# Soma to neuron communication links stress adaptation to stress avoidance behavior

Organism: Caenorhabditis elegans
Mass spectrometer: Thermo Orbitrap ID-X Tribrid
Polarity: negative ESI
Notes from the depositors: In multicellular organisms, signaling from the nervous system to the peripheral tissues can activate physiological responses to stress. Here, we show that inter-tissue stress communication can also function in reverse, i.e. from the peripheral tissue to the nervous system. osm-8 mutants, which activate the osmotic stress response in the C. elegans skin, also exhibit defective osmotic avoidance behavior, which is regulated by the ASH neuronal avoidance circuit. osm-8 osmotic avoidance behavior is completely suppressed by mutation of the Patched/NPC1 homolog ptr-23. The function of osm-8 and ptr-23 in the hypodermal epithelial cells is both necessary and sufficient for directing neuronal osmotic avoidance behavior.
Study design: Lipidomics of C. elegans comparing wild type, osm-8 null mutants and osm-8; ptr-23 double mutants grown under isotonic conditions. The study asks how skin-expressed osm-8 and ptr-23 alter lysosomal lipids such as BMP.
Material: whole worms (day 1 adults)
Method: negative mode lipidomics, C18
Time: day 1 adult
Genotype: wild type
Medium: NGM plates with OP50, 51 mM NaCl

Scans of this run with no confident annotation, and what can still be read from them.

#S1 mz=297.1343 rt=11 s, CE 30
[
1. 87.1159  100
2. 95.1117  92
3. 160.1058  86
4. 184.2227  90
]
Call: Tentative composition C15H21O6-. This scan alone may not settle the call. The spectrum may be mixed.

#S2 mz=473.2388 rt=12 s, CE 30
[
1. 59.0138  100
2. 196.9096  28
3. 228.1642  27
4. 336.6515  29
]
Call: Tentative composition C23H37O10-. This ion alone may not settle the call. Estimated probability 0.76. The spectrum may be mixed.
Peaks:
- m/z 59.0138 C2H3O2-

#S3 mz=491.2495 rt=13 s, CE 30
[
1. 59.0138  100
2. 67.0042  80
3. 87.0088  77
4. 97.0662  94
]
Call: Tentative composition C23H39O11-. This ion alone may not settle the call. Estimated probability 0.77. The spectrum may be mixed.
Peaks:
- m/z 59.0138 C2H3O2-
- m/z 67.0042 H3O4-
- m/z 87.0088 C3H3O3-
- m/z 97.0662 C6H9O-

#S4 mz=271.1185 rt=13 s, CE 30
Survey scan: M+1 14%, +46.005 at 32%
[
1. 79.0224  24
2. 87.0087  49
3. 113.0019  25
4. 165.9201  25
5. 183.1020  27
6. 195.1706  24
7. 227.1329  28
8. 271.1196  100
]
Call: Tentative composition C13H19O6-. This scan alone may not settle the call.

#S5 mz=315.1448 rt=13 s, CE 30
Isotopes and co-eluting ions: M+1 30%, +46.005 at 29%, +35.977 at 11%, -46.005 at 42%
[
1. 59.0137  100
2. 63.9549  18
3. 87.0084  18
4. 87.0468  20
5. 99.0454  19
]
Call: Tentative composition C15H23O7-. This scan alone may not settle the call. Estimated probability 0.84.
Peaks:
- m/z 59.0137 C2H3O2-
- m/z 87.0084 C3H3O3-
- m/z 99.0454 C5H7O2-

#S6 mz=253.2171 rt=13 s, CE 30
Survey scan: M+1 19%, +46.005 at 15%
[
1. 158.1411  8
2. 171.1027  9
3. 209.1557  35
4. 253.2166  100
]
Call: C16H29O2-; most likely C16H30O2 as [M-H]-. No structure assigned.

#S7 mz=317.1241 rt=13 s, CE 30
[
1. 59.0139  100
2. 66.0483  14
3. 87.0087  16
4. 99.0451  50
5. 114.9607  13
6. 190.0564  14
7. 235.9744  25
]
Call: Tentative composition C14H21O8-. This scan alone may not settle the call. Estimated probability 0.82. The spectrum may be mixed.
Peaks:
- m/z 59.0139 C2H3O2-
- m/z 87.0087 C3H3O3-
- m/z 99.0451 C5H7O2-

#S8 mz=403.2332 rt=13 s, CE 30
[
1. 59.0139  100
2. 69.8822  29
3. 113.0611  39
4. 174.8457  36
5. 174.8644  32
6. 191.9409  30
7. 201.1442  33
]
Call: Tentative composition C20H35O8-. Much of the strong signal is not assigned to this ion. The spectrum may be mixed.

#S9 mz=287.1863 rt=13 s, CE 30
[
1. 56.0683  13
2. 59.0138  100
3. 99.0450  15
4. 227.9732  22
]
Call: Tentative composition C15H27O5-. Estimated probability 0.88. The spectrum may be mixed.
Peaks:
- m/z 59.0138 C2H3O2-
- m/z 99.0450 C5H7O2-

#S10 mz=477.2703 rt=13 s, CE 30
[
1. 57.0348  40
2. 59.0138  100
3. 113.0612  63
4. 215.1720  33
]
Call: Tentative composition C23H41O10-. This ion alone may not settle the call. Estimated probability 0.77. The spectrum may be mixed.
Peaks:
- m/z 57.0348 C3H5O-
- m/z 59.0138 C2H3O2-
- m/z 113.0612 C6H9O2-

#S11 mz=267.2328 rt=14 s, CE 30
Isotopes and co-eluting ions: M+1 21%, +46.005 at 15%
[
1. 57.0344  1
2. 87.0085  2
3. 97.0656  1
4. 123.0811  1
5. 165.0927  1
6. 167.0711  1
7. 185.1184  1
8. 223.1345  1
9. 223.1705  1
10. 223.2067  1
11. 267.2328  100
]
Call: C17H31O2-; most likely C17H32O2 as [M-H]-. No structure assigned.

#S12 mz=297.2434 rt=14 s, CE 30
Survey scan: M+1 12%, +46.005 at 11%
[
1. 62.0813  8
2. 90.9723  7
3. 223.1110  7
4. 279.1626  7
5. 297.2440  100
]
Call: Composition C18H33O3-; not identified further. This scan alone may not settle the call.

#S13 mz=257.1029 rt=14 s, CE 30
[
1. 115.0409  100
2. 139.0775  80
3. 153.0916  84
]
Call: Tentative composition C12H17O6-. Estimated probability 0.64. The spectrum may be mixed.
Peaks:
- m/z 115.0409 C5H7O3-
- m/z 153.0916 C9H13O2-

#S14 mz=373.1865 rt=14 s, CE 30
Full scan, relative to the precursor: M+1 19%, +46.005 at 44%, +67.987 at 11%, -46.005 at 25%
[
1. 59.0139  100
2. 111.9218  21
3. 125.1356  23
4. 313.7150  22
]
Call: Tentative composition C18H29O8-. Estimated probability 0.89.
Peaks:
- m/z 59.0139 C2H3O2-

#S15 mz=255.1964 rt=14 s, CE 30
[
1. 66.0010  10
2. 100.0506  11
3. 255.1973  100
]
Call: Tentative composition C15H27O3-. This scan alone may not settle the call. The spectrum may be mixed.
